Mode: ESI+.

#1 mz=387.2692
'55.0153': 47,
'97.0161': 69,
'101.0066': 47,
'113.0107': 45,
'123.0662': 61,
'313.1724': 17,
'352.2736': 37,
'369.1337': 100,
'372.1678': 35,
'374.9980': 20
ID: Tentative composition C19H40NaO6+. Another ion of the same compound would help confirm this. It comes off at 2.3 min.

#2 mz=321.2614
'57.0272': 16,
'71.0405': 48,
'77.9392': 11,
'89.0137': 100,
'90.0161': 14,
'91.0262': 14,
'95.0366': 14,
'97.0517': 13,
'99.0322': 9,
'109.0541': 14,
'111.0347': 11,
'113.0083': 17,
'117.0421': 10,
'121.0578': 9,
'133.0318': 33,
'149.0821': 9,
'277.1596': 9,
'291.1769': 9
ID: Tentative composition C17H37O5+. This scan alone may not settle the call. Some main peaks are unassigned, so the spectrum may be mixed. It comes off at 2.3 min.

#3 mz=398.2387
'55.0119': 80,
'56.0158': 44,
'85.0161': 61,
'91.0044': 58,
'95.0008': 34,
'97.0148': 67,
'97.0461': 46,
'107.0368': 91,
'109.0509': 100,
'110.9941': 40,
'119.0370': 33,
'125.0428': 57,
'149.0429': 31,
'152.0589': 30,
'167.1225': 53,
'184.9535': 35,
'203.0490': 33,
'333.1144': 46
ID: Tentatively CC(C)(C)C(=O)Nc1cc(NC(=O)C(C)(C)C)cc(NC(=O)C(C)(C)C)c1 (C21H33N3O3, [M+Na]+). Class: Benzene and substituted derivatives. Another ion of the same compound would help confirm this. It comes off at 2.1 min.

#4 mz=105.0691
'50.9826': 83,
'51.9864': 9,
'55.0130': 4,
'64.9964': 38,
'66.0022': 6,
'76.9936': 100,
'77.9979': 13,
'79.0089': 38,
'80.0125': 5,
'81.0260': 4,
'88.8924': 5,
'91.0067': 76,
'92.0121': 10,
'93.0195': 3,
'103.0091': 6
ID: Ion formula C8H9+; adduct and structure open. This scan alone may not settle the call. Some main peaks are unassigned, so the spectrum may be mixed. It comes off at 2.0 min.

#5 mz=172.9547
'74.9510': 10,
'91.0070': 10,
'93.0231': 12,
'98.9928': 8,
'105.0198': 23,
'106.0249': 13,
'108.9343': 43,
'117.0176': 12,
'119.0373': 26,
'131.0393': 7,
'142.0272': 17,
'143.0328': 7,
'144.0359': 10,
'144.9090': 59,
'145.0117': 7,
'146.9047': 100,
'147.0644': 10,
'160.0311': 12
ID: Reads as inorganic or metal-containing ion. This scan alone may not settle the call. It comes off at 1.9 min.

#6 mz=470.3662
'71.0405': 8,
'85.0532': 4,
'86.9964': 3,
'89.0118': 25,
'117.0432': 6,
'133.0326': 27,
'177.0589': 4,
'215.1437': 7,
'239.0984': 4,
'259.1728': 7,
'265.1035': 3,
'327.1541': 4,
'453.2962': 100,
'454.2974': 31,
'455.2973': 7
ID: Tentative composition C23H52NO8+. This scan alone may not settle the call. It comes off at 2.2 min.

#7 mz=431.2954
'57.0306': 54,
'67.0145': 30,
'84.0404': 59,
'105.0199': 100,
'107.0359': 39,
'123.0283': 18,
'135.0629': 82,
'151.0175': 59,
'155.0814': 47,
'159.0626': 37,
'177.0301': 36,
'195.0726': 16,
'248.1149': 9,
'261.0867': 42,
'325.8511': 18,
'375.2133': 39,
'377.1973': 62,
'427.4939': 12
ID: Ion formula C21H44NaO7+; adduct and structure open. Another ion of the same compound would help confirm this. It comes off at 2.2 min.

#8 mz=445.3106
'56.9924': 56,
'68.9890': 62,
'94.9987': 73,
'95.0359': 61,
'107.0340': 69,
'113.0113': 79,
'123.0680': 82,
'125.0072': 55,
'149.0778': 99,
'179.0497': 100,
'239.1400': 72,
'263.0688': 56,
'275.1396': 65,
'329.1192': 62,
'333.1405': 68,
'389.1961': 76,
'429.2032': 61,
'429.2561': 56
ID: Ion formula C22H46NaO7+; adduct and structure open. Another ion of the same compound would help confirm this. It comes off at 2.3 min.

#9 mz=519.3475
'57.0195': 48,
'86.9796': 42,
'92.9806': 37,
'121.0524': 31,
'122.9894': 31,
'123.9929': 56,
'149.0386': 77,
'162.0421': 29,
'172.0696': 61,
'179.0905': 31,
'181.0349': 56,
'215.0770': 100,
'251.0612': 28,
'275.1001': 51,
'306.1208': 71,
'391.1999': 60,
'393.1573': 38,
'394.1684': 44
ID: Tentative composition C25H52NaO9+. Another ion of the same compound would help confirm this. It comes off at 2.2 min.

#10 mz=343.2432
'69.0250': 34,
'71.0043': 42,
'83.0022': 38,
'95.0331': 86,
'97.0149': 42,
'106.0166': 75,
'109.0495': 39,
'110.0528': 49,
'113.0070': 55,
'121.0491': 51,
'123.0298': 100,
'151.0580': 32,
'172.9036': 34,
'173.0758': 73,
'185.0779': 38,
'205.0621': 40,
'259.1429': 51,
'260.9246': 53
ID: Tentative composition C17H36NaO5+. Another ion of the same compound would help confirm this. It comes off at 2.3 min.

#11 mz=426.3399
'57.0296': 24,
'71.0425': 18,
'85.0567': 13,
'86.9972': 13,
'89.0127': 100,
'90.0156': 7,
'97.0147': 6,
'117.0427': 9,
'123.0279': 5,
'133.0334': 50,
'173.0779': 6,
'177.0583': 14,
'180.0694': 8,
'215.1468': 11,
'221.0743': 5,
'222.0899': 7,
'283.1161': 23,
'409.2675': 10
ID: Ion formula C21H48NO7+; adduct and structure open. This scan alone may not settle the call. Some main peaks are unassigned, so the spectrum may be mixed. It comes off at 2.2 min.

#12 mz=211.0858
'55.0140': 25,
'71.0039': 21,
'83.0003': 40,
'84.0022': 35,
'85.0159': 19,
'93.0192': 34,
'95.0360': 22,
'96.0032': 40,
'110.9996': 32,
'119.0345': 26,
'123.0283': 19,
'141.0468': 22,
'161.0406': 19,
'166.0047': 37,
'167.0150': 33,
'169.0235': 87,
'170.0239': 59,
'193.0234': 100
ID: Tentative composition C13H11N2O+. This scan alone may not settle the call. It comes off at 1.9 min.

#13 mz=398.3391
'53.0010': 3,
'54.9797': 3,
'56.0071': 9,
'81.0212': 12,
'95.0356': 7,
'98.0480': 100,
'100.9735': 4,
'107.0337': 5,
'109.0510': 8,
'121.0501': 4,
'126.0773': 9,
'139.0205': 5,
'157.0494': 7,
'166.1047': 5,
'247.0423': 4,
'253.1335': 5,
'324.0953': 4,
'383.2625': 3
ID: Tentative composition C27H44NO+. This scan alone may not settle the call. It comes off at 1.9 min.

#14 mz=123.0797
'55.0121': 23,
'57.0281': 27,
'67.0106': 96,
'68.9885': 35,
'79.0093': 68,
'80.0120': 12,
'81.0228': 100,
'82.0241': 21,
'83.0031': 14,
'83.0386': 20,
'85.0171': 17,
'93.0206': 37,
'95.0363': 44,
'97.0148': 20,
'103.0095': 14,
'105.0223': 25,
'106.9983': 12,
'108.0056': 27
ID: Tentative composition C8H11O+. This scan alone may not settle the call. It comes off at 1.7 min.

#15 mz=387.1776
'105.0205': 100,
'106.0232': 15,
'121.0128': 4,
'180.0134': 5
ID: Tentative composition C22H27O6+. This scan alone may not settle the call. Some main peaks are unassigned, so the spectrum may be mixed. It comes off at 2.0 min.

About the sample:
Organism: Antarctic bacteria
Instrument: Agilent QTOF
Dataset: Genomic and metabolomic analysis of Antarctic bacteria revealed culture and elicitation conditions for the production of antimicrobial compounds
Keywords: Metabolome, Antarctic, Bacteria
